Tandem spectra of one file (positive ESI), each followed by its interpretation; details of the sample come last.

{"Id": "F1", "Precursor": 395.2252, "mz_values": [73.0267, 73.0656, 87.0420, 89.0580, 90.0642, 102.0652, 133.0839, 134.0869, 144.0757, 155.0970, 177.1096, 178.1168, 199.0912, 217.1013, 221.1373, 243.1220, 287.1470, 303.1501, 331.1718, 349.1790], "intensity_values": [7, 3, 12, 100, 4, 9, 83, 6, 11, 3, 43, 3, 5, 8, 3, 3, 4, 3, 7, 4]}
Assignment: Likely magnesium adduct ion: MgC18H33N3O5+. It comes off at 219 s.

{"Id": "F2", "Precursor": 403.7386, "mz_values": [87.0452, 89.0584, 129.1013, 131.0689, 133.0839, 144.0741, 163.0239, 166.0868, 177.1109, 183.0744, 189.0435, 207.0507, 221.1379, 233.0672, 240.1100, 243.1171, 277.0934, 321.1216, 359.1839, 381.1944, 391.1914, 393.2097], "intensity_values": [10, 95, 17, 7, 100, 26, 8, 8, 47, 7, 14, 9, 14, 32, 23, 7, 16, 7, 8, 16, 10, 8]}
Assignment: Low-mass fragments fit 144.0741 C5H10N3O2+, 89.0584 C4H9O2+. Possible markers: 89.0584 (polyethylene glycol unit). It comes off at 220 s.

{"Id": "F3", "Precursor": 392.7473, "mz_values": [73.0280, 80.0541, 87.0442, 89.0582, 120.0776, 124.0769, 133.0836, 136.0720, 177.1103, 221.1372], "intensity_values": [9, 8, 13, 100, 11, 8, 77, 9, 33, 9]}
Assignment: Low-mass fragments fit 89.0582 C4H9O2+, 87.0442 C4H7O2+, 73.0280 C3H5O2+. Possible markers: 89.0582 (polyethylene glycol unit). It comes off at 220 s.

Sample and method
Species: Homo sapiens
Instrument: maXis
Preparation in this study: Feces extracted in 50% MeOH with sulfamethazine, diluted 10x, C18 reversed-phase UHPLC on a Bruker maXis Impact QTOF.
Treatment: no buffer
Extract: 50% methanol
Method: C18 RP-UHPLC, Bruker maXis Impact
Clinical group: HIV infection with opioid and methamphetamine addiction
Material: feces
Title: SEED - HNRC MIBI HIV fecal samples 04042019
